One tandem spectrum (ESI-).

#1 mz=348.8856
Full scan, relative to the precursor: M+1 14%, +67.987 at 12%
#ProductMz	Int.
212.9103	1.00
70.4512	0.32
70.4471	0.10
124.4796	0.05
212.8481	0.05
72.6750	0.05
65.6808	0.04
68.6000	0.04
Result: Reads as inorganic or metal-containing ion. This scan alone may not settle the call. Confidence 0.78. RT = 29.2 min Energy setting: 21.5.

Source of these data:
Species: Solanum lycopersicum
Mass spectrometer: Thermo Q Exactive Plus Orbitrap
Preparation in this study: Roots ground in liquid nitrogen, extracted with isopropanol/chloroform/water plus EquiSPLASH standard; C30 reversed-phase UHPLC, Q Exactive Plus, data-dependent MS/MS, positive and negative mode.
Material: roots
Strain: Moneymaker
Treatment: hypoxia (48 h waterlogging)
Extract: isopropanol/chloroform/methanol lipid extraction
Method: C30 reversed phase, negative mode
Project: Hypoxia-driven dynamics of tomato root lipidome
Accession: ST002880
